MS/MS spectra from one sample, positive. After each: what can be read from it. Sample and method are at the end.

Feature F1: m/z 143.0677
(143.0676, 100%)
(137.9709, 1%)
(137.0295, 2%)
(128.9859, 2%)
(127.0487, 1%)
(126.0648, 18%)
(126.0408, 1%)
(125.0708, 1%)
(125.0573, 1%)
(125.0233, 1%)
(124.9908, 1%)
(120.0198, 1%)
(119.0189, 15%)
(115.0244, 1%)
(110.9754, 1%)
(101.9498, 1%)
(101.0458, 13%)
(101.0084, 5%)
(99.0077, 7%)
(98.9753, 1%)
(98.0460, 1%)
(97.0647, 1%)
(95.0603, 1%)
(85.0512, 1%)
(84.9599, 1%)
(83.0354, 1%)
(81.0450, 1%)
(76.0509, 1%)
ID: Likely formula C3H6N6O ([M+H]+, ion C3H7N6O+). Elutes at 0.4 min.
Chance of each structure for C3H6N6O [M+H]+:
- N-(4,6-diamino-1,3,5-triazin-2-yl)hydroxylamine, Nc1nc(N)nc(NO)n1 (0.14)
- 1-hydroxy-6-imino-1,3,5-triazine-2,4-diamine, N=c1nc(N)nc(N)n1O (0.08)
- 4,5,6-triamino-1,2,4-triazin-3-one, Nc1nnc(=O)n(N)c1N (0.06)
- something else (0.72)

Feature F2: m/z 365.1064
(365.1058, 100%) "C12H22NaO11+ (precursor)"
(347.0962, 2%) "C12H20NaO10+ loss of H2O"
(265.0603, 4%)
(251.2252, 2%)
(245.0532, 3%)
(245.0315, 4%)
(240.1340, 2%)
(237.0282, 3%)
(221.0317, 2%)
(219.0177, 4%)
(211.9935, 3%)
(203.0524, 30%) "C6H12NaO6+"
(203.0221, 3%)
(202.9878, 6%)
(201.0075, 4%)
(194.0089, 2%)
(193.0022, 3%)
(185.0420, 10%) "C6H10NaO5+"
(185.0276, 2%)
(185.0050, 5%) "C5H6NaO6+"
(175.9986, 3%)
(161.0117, 2%)
(157.0163, 2%)
(98.9752, 4%)
(82.9669, 2%)
ID: Likely formula C12H22O11 ([M+Na]+, ion C12H22NaO11+). Elutes at 0.4 min.

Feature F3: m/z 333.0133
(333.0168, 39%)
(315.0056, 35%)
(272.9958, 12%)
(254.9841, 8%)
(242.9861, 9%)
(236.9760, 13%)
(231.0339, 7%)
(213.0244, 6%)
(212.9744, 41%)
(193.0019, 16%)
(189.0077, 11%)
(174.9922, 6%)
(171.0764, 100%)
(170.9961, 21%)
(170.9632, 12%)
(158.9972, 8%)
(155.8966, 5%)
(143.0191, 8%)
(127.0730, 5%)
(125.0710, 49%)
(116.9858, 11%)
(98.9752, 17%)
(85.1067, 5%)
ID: Fragments with one fitting formula: 125.0710 C6H9N2O+. Elutes at 0.4 min.

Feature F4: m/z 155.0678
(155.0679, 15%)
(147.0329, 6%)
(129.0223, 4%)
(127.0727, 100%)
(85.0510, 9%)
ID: Likely formula C4H6N6O ([M+H]+, ion C4H7N6O+). Likely class: Triazines. Elutes at 0.4 min.
Chance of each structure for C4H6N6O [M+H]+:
- N-(4,6-diamino-1,3,5-triazin-2-yl)formamide, Nc1nc(N)nc(NC=O)n1 (0.48)
- N=c1nc(N)nc(N)n1C=O (in silico) (0.04)
- something else (0.48)

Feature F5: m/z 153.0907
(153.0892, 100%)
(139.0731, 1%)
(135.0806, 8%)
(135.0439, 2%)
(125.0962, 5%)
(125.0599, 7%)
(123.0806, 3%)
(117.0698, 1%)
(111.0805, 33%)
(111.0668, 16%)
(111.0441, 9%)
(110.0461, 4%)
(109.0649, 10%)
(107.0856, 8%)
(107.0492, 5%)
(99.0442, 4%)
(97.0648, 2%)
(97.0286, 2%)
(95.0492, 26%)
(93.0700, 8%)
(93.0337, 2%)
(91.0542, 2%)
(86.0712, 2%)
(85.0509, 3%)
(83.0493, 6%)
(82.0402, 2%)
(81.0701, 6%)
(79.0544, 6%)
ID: Neutral losses: H2O to 135.0806, C2H2O to 111.0805, C3H6 to 111.0441, C2H4O2 to 93.0700. Fragments with one fitting formula: 135.0806 C9H11O+, 125.0962 C8H13O+, 125.0599 C7H9O2+, 123.0806 C8H11O+, 111.0805 C7H11O+, 111.0441 C6H7O2+, 109.0649 C7H9O+, 107.0856 C8H11+, 107.0492 C7H7O+, 99.0442 C5H7O2+, 97.0648 C6H9O+, 97.0286 C5H5O2+, 95.0492 C6H7O+, 93.0700 C7H9+, 91.0542 C7H7+, 86.0712 C3H8N3+, 83.0493 C5H7O+, 81.0701 C6H9+, 79.0544 C6H7+. Elutes at 0.7 min.

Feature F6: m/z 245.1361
(245.1368, 9%) "C8H17N6O3+ (precursor)"
(199.0642, 4%)
(185.1161, 4%)
(183.0988, 19%) "C6H11N6O+ loss of C2H6O2"
(180.0283, 4%)
(153.0884, 25%)
(151.0728, 100%)
(139.0728, 61%)
(125.0590, 3%)
ID: Tentative composition C8H17N6O3+. Likely class: Organooxygen compounds. Elutes at 0.7 min.
Chance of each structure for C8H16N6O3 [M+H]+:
- COCNc1nc(NCO)nc(NCOC)n1 (0.30)
- COCN(COC)c1nc(N)nc(NCO)n1 (0.11)
- COCNc1nc(N)nc(N(CO)COC)n1 (0.06)
- something else (0.53)

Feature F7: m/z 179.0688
(179.0693, 53%) "C10H11O3+ (precursor)"
(161.0961, 62%)
(161.0600, 22%) "C10H9O2+ loss of H2O"
(161.0232, 12%)
(151.1119, 14%)
(151.0753, 18%) "C9H11O2+ loss of CO"
(151.0390, 9%) "C8H7O3+ loss of C2H4"
(147.0441, 100%) "C9H7O2+ loss of CH4O"
(143.0854, 18%)
(137.0959, 17%)
(137.0601, 14%) "C8H9O2+ loss of C2H2O"
(135.0803, 5%) "C9H11O+ loss of CO2"
(133.1012, 48%)
(133.0647, 19%) "C9H9O+ loss of CH2O2"
(131.0860, 5%)
(123.0440, 5%) "C7H7O2+ loss of C3H4O"
(121.0648, 13%) "C8H9O+ loss of C2H2O2"
(119.0854, 25%)
(119.0492, 43%) "C8H7O+ loss of C2H4O2"
(109.1013, 10%)
(109.0649, 15%) "C7H9O+ loss of C3H2O2"
(107.0492, 32%) "C7H7O+ loss of C3H4O2"
(105.0700, 28%) "C8H9+ loss of C2H2O3"
(95.0857, 6%) "C7H11+ loss of C3O3"
(95.0493, 15%) "C6H7O+ loss of C4H4O2"
(93.0699, 9%) "C7H9+ loss of C3H2O3"
(91.0543, 25%) "C7H7+ loss of C3H4O3"
(79.0544, 9%) "C6H7+"
ID: Tentative composition C10H11O3+. Elutes at 1.6 min.

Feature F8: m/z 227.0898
(227.0894, 100%) "C9H16NaO5+ (precursor)"
(209.1530, 3%)
(209.1165, 2%)
(209.0798, 3%)
(181.0856, 2%)
(181.0503, 3%)
(177.0547, 4%)
(167.1071, 2%)
(167.0700, 13%) "C9H11O3+ loss of H5NaO2"
(165.0889, 4%) "C8H14NaO2+ loss of CH2O3"
(155.0683, 18%) "C6H12NaO3+ loss of C3H4O2"
(151.1123, 4%)
(151.0732, 7%) "C7H12NaO2+ loss of C2H4O3"
(149.0965, 3%)
(131.0853, 2%)
(125.0963, 21%) "C8H13O+"
(125.0600, 2%) "C7H9O2+"
(123.0805, 5%) "C8H11O+"
(121.0645, 2%) "C8H9O+"
(111.0438, 2%) "C6H7O2+"
(110.0369, 2%) "C6H6O2+•"
(109.1012, 3%) "C8H13+"
(109.0646, 4%) "C7H9O+"
(107.0856, 6%) "C8H11+"
(99.0441, 5%) "C5H7O2+"
(95.0492, 2%) "C6H7O+"
(93.0699, 2%) "C7H9+"
(83.0490, 2%) "C5H7O+"
ID: Likely formula C9H16O5 ([M+Na]+, ion C9H16NaO5+). Another ion of the same compound would help confirm this. Elutes at 1.7 min.

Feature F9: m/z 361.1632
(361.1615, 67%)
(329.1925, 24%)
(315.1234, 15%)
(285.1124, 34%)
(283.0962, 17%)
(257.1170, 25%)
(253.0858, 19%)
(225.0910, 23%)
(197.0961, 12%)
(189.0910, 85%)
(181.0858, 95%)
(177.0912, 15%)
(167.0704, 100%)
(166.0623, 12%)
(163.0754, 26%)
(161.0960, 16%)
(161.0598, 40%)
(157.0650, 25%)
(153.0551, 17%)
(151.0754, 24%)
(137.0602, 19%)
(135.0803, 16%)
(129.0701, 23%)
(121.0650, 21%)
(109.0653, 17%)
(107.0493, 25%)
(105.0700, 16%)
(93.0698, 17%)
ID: The ion at 181.0858 would be the monomer if this is a proton-bound dimer. Fragments with one fitting formula: 153.0551 C8H9O3+, 137.0602 C8H9O2+, 135.0803 C9H11O+, 129.0701 C10H9+, 121.0650 C8H9O+, 109.0653 C7H9O+, 107.0493 C7H7O+, 105.0700 C8H9+, 93.0698 C7H9+. Elutes at 3.4 min.

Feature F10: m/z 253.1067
(235.1689, 9%)
(211.0755, 100%)
(193.1221, 10%)
(175.1118, 13%) "C12H15O+ loss of CH2O4"
(157.1015, 9%) "C12H13+ loss of CH4O5"
(149.0960, 13%) "C10H13O+"
(149.0235, 26%) "C8H5O3+"
(147.1170, 13%) "C11H15+"
(147.0807, 12%) "C10H11O+"
(137.0961, 11%) "C9H13O+"
(135.0804, 14%) "C9H11O+"
(133.1011, 15%) "C10H13+"
(125.0965, 15%) "C8H13O+"
(123.0806, 16%) "C8H11O+"
(121.0648, 8%) "C8H9O+"
(119.0857, 19%) "C9H11+"
(111.0804, 13%) "C7H11O+"
(111.0442, 8%) "C6H7O2+"
(109.1012, 10%) "C8H13+"
(109.0648, 37%) "C7H9O+"
(107.0855, 21%) "C8H11+"
(105.0699, 14%) "C8H9+"
(99.0442, 12%) "C5H7O2+"
(97.0648, 9%) "C6H9O+"
(95.0855, 16%) "C7H11+"
(95.0491, 10%) "C6H7O+"
(93.0701, 15%) "C7H9+"
(81.0701, 17%) "C6H9+"
ID: Tentative composition C13H17O5+. Elutes at 3.4 min.

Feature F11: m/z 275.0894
(275.0894, 100%) "C13H16NaO5+ (precursor)"
(257.1899, 18%)
(217.1589, 14%)
(215.1434, 13%)
(199.1485, 19%)
(197.1327, 13%)
(189.1274, 82%)
(171.1166, 19%)
(159.1173, 19%)
(157.1011, 17%) "C12H13+"
(151.0389, 36%) "C8H7O3+"
(149.0963, 12%) "C10H13O+"
(147.1167, 33%) "C11H15+"
(147.0805, 15%) "C10H11O+"
(145.1013, 24%) "C11H13+"
(135.0804, 17%) "C9H11O+"
(133.1014, 26%) "C10H13+"
(131.0856, 19%) "C10H11+"
(127.0729, 16%) "C5H12NaO2+"
(123.0804, 13%) "C8H11O+"
(119.0857, 27%) "C9H11+"
(109.1010, 15%) "C8H13+"
(107.0857, 20%) "C8H11+"
(105.0701, 22%) "C8H9+"
(99.0439, 18%) "C5H7O2+"
(95.0854, 12%) "C7H11+"
(93.0702, 20%) "C7H9+"
(81.0702, 12%) "C6H9+"
ID: Likely formula C13H16O5 ([M+Na]+, ion C13H16NaO5+). Elutes at 3.5 min.

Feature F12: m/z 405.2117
(315.1419, 17%)
(297.1304, 20%)
(249.1096, 20%)
(227.1281, 29%) "C12H19O4+"
(199.0971, 18%) "C10H15O4+"
(189.1110, 20%)
(177.0888, 100%)
(167.0701, 45%) "C9H11O3+"
(163.0751, 17%) "C10H11O2+"
(161.0961, 28%) "C11H13O+"
(161.0595, 24%) "C10H9O2+"
(151.0761, 18%) "C9H11O2+"
(149.0959, 19%) "C10H13O+"
(147.0795, 17%)
(143.0705, 23%) "C7H11O3+"
(137.0600, 32%) "C8H9O2+"
(135.0809, 26%) "C9H11O+"
(125.0959, 52%) "C8H13O+"
(123.0802, 38%) "C8H11O+"
(121.0642, 18%) "C8H9O+"
(119.0855, 22%) "C9H11+"
(109.0650, 25%) "C7H9O+"
(107.0857, 29%) "C8H11+"
(97.1016, 23%) "C7H13+"
(97.0650, 19%) "C6H9O+"
(95.0854, 22%) "C7H11+"
(95.0491, 18%) "C6H7O+"
(81.0700, 21%) "C6H9+"
ID: Tentative composition C19H33O9+. Another ion of the same compound would help confirm this. Elutes at 3.9 min.

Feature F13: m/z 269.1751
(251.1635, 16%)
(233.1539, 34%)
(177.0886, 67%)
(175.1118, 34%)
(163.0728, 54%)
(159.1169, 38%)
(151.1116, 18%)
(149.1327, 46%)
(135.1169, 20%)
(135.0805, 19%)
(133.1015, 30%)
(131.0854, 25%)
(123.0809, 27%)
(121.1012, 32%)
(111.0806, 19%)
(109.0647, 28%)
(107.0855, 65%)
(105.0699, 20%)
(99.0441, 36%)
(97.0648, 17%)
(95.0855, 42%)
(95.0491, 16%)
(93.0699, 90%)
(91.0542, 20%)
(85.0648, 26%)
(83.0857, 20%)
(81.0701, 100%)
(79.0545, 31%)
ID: Neutral losses: H2O to 251.1635, 2 H2O to 233.1539. Fragments with one fitting formula: 151.1116 C10H15O+, 149.1327 C11H17+, 135.1169 C10H15+, 135.0805 C9H11O+, 133.1015 C10H13+, 123.0809 C8H11O+, 121.1012 C9H13+, 111.0806 C7H11O+, 109.0647 C7H9O+, 107.0855 C8H11+, 105.0699 C8H9+, 99.0441 C5H7O2+, 97.0648 C6H9O+, 95.0855 C7H11+, 95.0491 C6H7O+, 93.0699 C7H9+, 91.0542 C7H7+, 85.0648 C5H9O+, 83.0857 C6H11+, 81.0701 C6H9+, 79.0545 C6H7+. Elutes at 3.9 min.

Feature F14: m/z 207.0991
(207.1011, 6%) "C12H15O3+ (precursor)"
(192.0420, 10%)
(189.1278, 11%)
(179.0703, 24%) "C10H11O3+ loss of C2H4"
(177.0884, 100%)
(165.1273, 7%)
(164.0469, 24%) "C9H8O3+•"
(161.0962, 6%) "C11H13O+ loss of CH2O2"
(151.0754, 15%) "C9H11O2+ loss of C3H4O"
(149.0962, 42%) "C10H13O+ loss of C2H2O2"
(149.0235, 5%) "C8H5O3+ loss of C4H10"
(147.1168, 11%)
(147.0441, 21%) "C9H7O2+ loss of C3H8O"
(136.0520, 7%)
(133.1014, 6%) "C10H13+ loss of C2H2O3"
(123.0803, 7%) "C8H11O+ loss of C4H4O2"
(123.0442, 5%) "C7H7O2+ loss of C5H8O"
(121.1012, 6%) "C9H13+ loss of C3H2O3"
(121.0649, 7%) "C8H9O+ loss of C4H6O2"
(119.0855, 7%) "C9H11+ loss of C3H4O3"
(119.0492, 20%) "C8H7O+ loss of C4H8O2"
(109.0648, 6%) "C7H9O+ loss of C5H6O2"
(107.0856, 10%) "C8H11+"
(105.0701, 7%) "C8H9+"
(96.0557, 7%)
(95.0491, 6%) "C6H7O+"
(93.0700, 7%) "C7H9+"
(91.0543, 12%) "C7H7+"
ID: Tentative composition C12H15O3+. Elutes at 3.9 min.

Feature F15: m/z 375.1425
(375.1411, 100%) "C18H24NaO7+ (precursor)"
(357.2441, 5%)
(357.2033, 13%)
(275.0889, 6%) "C13H16NaO5+"
(223.1318, 7%)
(205.1224, 14%) "C13H17O2+"
(187.1116, 4%) "C13H15O+"
(163.1114, 7%) "C11H15O+"
(161.0959, 5%) "C11H13O+"
(149.0960, 5%) "C10H13O+"
(149.0230, 5%) "C8H5O3+"
(147.1167, 6%) "C11H15+"
(147.0803, 5%) "C10H11O+"
(145.1013, 7%) "C11H13+"
(135.0804, 6%) "C9H11O+"
(127.1116, 6%) "C8H15O+"
(125.0962, 5%) "C8H13O+"
(123.0804, 6%) "C8H11O+"
(121.1011, 6%) "C9H13+"
(119.0855, 5%) "C9H11+"
(109.1012, 6%) "C8H13+"
(109.0648, 9%) "C7H9O+"
(107.0857, 7%) "C8H11+"
(105.0698, 4%) "C8H9+"
(99.0442, 8%) "C5H7O2+"
(95.0854, 5%) "C7H11+"
(93.0698, 5%) "C7H9+"
(81.0701, 6%) "C6H9+"
ID: Tentative composition C18H24NaO7+. Another ion of the same compound would help confirm this. Elutes at 4.3 min.

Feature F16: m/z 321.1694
(321.1696, 32%) "C18H25O5+ (precursor)"
(235.0966, 22%) "C13H15O4+ loss of C5H10O"
(199.0753, 3%)
(149.0234, 100%) "C8H5O3+"
(87.0805, 3%)
ID: Tentative composition C18H25O5+. Elutes at 4.3 min.
Chance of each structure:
- bis(3-hydroxy-2,2-dimethylpropyl) benzene-1,2-dicarboxylate, CC(C)(CO)COC(=O)c1ccccc1C(=O)OCC(C)(C)CO as [M+H-H2O]+ (0.06)
- O=C1OCCCCCOCCCCCOC(=O)c2ccccc21 as [M+H]+ (in silico) (0.04)
- something else (0.90)

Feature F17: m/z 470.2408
(435.2731, 12%)
(435.2000, 6%) "C23H31O8+ loss of H2O + NH3"
(417.2629, 8%)
(399.2527, 7%)
(381.1501, 5%)
(267.1607, 5%)
(235.0966, 100%) "C13H15O4+"
(235.0741, 8%)
(209.1165, 12%) "C12H17O3+"
(203.0710, 5%) "C12H11O3+"
(183.1021, 9%) "C10H15O3+"
(165.0912, 9%) "C10H13O2+"
(151.0759, 5%) "C9H11O2+"
(149.0964, 6%) "C10H13O+"
(149.0233, 39%) "C8H5O3+"
(137.0966, 12%) "C9H13O+"
(125.0959, 12%) "C8H13O+"
(123.0805, 7%) "C8H11O+"
(119.0858, 7%) "C9H11+"
(111.0803, 7%) "C7H11O+"
(111.0442, 12%) "C6H7O2+"
(109.1011, 6%) "C8H13+"
(109.0648, 5%) "C7H9O+"
(107.0857, 8%) "C8H11+"
(101.0598, 7%) "C5H9O2+"
(99.0443, 9%) "C5H7O2+"
(95.0856, 8%) "C7H11+"
(83.0493, 8%) "C5H7O+"
ID: Likely formula C23H32O9 ([M+NH4]+, ion C23H36NO9+). Elutes at 4.8 min.

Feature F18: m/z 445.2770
(253.1408, 13%) "C10H17N6O2+"
(223.1303, 4%)
(207.0989, 17%) "C8H11N6O+"
(193.1198, 6%) "C8H13N6+"
(177.0884, 100%) "C7H9N6+"
ID: Tentative composition C19H37N6O6+. Elutes at 5.2 min.

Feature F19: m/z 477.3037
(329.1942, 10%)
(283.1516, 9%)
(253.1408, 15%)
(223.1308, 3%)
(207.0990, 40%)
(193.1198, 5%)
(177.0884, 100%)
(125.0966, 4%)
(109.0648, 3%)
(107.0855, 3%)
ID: No confident match or formula. Elutes at 5.2 min.

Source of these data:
Study organism: Homo sapiens
Acquired on: Q Exactive
Run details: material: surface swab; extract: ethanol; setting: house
Project: Homechem LCMS data
MassIVE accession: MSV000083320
